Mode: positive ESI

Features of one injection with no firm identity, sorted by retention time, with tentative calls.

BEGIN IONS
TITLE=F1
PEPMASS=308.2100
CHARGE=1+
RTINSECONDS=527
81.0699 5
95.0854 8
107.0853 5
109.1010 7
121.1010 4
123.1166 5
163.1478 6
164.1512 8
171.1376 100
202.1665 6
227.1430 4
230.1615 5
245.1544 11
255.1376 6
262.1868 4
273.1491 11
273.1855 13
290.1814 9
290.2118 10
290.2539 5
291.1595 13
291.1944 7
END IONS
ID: Low-mass fragments fit 171.1376 C10H19O2+, 163.1478 C12H19+, 123.1166 C9H15+, 109.1010 C8H13+, 107.0853 C8H11+, 95.0854 C7H11+, 81.0699 C6H9+.

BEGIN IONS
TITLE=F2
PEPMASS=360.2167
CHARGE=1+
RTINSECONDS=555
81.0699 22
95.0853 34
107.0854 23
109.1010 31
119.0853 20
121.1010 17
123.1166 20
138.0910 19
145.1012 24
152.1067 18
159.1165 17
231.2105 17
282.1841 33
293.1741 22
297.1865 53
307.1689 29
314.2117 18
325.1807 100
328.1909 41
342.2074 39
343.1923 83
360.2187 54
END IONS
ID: Losses from the precursor: CH4O to 328.1909, CH2O2 to 314.2117. Low-mass fragments fit 152.1067 C9H14NO+, 138.0910 C8H12NO+, 123.1166 C9H15+, 119.0853 C9H11+, 109.1010 C8H13+, 107.0854 C8H11+, 95.0853 C7H11+, 81.0699 C6H9+.

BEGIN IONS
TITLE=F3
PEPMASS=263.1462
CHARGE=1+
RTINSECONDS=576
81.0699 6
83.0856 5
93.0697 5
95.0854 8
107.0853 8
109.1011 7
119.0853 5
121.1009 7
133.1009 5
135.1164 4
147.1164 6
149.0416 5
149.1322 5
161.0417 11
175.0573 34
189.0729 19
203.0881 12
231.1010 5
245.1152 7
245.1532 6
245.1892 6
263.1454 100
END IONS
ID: Likely formula C16H22OS ([M+H]+, ion C16H23OS+). Estimated probability 0.74.
Fragment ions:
- 81.0699: C6H9+
- 83.0856: C6H11+
- 93.0697: C7H9+
- 95.0854: C7H11+
- 107.0853: C8H11+
- 109.1011: C8H13+
- 119.0853: C9H11+
- 135.1164: C10H15+
- 149.0416: C9H9S+
- 149.1322: C11H17+
- 161.0417: C10H9S+
- 175.0573: C11H11S+ loss of C5H12O
- 189.0729: C12H13S+ loss of C4H10O
- 203.0881: C13H15S+ loss of C3H8O
- 263.1454: precursor
Ranked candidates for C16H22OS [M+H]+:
- CC1(C)CCCC2(C)c3ccccc3S(=O)CC12 (in silico) 11%
- not listed 89%

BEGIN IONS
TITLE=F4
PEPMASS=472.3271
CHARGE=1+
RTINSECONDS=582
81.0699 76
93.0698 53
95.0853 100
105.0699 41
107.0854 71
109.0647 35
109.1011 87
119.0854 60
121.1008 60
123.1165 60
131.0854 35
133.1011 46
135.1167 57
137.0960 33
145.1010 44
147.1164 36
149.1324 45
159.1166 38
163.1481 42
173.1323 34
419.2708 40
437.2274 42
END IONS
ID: Best ion formula, uncertain: C25H46NO7+. The call may need more than this one scan. Estimated probability 0.57.
Fragment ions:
- 81.0699: C6H9+
- 93.0698: C7H9+
- 95.0853: C7H11+
- 105.0699: C8H9+
- 107.0854: C8H11+
- 109.0647: C7H9O+
- 109.1011: C8H13+
- 119.0854: C9H11+
- 123.1165: C9H15+
- 131.0854: C10H11+
- 135.1167: C10H15+
- 137.0960: C9H13O+
- 149.1324: C11H17+
- 163.1481: C12H19+
- 173.1323: C13H17+

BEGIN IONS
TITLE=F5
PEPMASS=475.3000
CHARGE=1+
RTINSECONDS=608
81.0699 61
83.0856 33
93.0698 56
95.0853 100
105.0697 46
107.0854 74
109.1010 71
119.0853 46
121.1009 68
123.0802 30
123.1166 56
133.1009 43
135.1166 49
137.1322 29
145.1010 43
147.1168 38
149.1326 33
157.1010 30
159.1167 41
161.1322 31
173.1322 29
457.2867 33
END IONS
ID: Low-mass fragments fit 173.1322 C13H17+, 161.1322 C12H17+, 157.1010 C12H13+, 149.1326 C11H17+, 137.1322 C10H17+, 135.1166 C10H15+, 123.1166 C9H15+, 123.0802 C8H11O+, 119.0853 C9H11+, 109.1010 C8H13+, 107.0854 C8H11+, 105.0697 C8H9+, 95.0853 C7H11+, 93.0698 C7H9+, 83.0856 C6H11+, 81.0699 C6H9+. Candidate ion formulas, none certain: C23H43N2O8+ 0.49; C35H39O+ 0.43.

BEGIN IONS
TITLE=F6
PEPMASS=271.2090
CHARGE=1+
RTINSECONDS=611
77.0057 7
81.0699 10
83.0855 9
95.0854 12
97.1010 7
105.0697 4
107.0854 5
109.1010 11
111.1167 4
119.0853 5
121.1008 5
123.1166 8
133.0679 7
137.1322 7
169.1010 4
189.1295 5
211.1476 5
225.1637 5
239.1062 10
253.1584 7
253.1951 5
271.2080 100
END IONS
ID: Low-mass fragments fit 137.1322 C10H17+, 123.1166 C9H15+, 111.1167 C8H15+, 109.1010 C8H13+, 97.1010 C7H13+, 95.0854 C7H11+, 83.0855 C6H11+, 81.0699 C6H9+. Candidate ion formulas, none certain: C16H31OS+ 0.33.

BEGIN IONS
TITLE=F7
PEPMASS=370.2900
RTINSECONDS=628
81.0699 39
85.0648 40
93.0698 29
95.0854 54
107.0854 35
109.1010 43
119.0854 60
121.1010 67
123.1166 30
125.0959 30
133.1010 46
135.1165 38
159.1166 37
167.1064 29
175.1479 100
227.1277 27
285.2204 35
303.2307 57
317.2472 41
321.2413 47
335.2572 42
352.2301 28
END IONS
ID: Low-mass fragments fit 135.1165 C10H15+, 125.0959 C8H13O+, 123.1166 C9H15+, 119.0854 C9H11+, 109.1010 C8H13+, 107.0854 C8H11+, 95.0854 C7H11+, 93.0698 C7H9+, 85.0648 C5H9O+, 81.0699 C6H9+.

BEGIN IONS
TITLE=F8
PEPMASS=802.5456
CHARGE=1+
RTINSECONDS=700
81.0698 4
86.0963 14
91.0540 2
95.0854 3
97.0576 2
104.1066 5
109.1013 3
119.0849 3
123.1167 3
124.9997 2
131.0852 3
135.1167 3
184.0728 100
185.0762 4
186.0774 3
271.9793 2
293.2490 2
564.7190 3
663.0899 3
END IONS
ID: Low-mass fragments fit 104.1066 C5H14NO+, 86.0963 C5H12N+.

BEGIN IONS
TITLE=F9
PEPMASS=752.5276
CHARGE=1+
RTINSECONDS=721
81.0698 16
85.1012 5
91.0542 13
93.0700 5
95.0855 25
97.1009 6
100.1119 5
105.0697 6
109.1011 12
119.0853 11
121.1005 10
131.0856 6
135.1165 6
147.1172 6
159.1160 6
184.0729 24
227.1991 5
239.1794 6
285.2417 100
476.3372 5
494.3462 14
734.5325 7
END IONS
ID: Low-mass fragments fit 135.1165 C10H15+, 131.0856 C10H11+, 119.0853 C9H11+, 109.1011 C8H13+, 105.0697 C8H9+, 100.1119 C6H14N+, 97.1009 C7H13+, 95.0855 C7H11+, 91.0542 C7H7+, 85.1012 C6H13+, 81.0698 C6H9+. Candidate ion formulas, none certain: C42H74NO10+ 0.24.

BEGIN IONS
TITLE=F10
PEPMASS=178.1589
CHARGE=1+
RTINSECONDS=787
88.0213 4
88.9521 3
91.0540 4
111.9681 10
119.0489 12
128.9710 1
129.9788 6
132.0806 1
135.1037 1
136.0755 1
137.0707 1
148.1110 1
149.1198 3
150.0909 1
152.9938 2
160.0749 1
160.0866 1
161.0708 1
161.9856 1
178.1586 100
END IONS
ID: Best ion formula, uncertain: C12H20N+.

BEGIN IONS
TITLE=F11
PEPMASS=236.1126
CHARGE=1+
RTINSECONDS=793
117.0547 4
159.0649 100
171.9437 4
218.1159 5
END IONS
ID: Likely triacetin, CC(=O)OCC(COC(C)=O)OC(C)=O (C9H14O6, [M+NH4]+). Estimated probability 0.81.
Fragment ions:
- 159.0649: C7H11O4+ loss of C2H7NO2
Ranked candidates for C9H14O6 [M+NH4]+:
- triacetin, CC(=O)OCC(COC(C)=O)OC(C)=O 81%
- 1,1-diacetyloxypropan-2-yl acetate, CC(=O)OC(C)C(OC(C)=O)OC(C)=O 4%
- not listed 15%

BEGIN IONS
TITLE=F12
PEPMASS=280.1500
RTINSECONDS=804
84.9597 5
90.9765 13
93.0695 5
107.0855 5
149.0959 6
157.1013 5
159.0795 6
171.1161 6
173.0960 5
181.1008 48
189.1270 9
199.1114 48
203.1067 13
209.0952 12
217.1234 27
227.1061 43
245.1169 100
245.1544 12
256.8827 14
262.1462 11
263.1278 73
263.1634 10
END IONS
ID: Low-mass fragments fit 93.0695 C7H9+.
